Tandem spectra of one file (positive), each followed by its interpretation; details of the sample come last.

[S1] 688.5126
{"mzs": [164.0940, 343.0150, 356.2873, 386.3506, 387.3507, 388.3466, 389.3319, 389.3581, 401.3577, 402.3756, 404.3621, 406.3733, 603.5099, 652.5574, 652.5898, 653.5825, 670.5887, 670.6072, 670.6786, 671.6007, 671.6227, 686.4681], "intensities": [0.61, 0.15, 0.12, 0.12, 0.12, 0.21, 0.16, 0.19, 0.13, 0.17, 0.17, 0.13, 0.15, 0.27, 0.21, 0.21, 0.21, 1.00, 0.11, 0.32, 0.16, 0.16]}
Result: No confident formula. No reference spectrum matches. Elutes at 670 s.

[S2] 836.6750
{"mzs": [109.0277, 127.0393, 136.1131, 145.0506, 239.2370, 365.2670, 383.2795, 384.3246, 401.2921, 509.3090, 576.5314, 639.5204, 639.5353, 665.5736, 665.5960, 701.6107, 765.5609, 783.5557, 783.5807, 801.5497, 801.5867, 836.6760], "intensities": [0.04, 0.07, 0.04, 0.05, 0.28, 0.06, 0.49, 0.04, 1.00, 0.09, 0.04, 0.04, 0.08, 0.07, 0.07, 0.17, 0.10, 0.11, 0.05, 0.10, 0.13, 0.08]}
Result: Best ion formula, uncertain: C53H90NO6+. Elutes at 670 s.
Peaks:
- 127.0393 = C6H7O3+
- 136.1131 = C9H14N+
- 145.0506 = C6H9O4+
- 239.2370 = C16H31O+
- 365.2670 = C22H37O4+
- 383.2795 = C22H39O5+
- 401.2921 = C22H41O6+
- 639.5353 = C42H71O4+
- 665.5736 = C41H77O6+
- 701.6107 = C45H81O5+
- 836.6760 = C53H90NO6+ (precursor)

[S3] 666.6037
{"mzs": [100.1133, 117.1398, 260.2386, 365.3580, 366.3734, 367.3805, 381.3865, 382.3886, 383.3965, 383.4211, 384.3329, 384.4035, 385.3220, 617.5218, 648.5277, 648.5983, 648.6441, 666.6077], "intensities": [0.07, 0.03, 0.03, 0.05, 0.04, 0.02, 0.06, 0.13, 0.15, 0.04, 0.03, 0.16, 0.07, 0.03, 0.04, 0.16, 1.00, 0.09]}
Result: Mass differences fit H2O to 648.5983. Small ions: 100.1133 C6H14N+. No confident formula. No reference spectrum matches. Elutes at 683 s.

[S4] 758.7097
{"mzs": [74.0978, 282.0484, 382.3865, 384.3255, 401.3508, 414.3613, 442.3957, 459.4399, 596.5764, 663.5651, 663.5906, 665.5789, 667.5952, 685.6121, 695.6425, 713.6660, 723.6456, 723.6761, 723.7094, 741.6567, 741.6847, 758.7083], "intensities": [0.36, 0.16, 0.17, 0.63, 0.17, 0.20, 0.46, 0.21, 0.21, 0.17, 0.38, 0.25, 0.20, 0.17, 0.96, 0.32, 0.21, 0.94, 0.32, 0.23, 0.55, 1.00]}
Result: Mass differences fit NH3 to 741.6847, H2O + NH3 to 723.6761. Small ions: 74.0978 C4H12N+. Ranked ion formulas (unconfirmed): C48H92N3O3+, score 0.41. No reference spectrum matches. Elutes at 684 s.

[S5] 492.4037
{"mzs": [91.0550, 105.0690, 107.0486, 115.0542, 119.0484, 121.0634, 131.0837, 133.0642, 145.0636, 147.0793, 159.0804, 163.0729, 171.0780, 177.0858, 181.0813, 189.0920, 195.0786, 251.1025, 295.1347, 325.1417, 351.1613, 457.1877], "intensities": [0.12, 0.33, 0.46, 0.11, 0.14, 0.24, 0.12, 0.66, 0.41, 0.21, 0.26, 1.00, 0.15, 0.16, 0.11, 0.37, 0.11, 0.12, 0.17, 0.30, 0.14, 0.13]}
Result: Small ions: 115.0542 C9H7+, 91.0550 C7H7+. No confident formula. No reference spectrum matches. Elutes at 684 s.

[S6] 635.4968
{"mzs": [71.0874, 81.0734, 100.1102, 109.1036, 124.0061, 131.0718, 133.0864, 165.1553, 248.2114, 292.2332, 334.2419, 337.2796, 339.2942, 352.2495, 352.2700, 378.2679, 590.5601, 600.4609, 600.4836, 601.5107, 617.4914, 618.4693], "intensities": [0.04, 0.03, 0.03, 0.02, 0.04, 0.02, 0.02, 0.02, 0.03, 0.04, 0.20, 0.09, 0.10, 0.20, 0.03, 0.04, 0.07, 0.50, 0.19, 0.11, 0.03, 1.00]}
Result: Best ion formula, uncertain: C34H71N2O6S+. Elutes at 689 s.

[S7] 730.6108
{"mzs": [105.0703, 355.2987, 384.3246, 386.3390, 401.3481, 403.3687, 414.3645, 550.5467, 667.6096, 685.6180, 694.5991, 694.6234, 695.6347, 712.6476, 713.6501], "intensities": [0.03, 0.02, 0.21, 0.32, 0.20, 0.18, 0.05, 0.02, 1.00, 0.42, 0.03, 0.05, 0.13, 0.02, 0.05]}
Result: Ranked ion formulas (unconfirmed): C42H85NO6P+, score 0.59. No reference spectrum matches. Elutes at 690 s.

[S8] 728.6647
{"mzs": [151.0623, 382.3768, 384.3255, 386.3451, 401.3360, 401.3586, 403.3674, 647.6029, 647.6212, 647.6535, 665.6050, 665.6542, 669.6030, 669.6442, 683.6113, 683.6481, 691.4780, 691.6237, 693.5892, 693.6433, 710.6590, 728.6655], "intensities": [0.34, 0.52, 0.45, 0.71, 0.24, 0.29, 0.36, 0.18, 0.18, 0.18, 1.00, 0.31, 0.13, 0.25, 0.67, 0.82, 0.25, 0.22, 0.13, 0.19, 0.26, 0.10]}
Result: Mass differences fit H2O to 710.6590, CH3NO to 683.6481, C2H7N to 683.6113. No confident formula. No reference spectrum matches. Elutes at 698 s.

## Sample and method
Source given for the study: unidentified soil organisms
Acquired on: TripleTOF 5600
Sample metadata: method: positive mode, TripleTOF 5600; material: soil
Title: Nitrogen deposition soil samples
Tags: untargeted soil metabolomics
MassIVE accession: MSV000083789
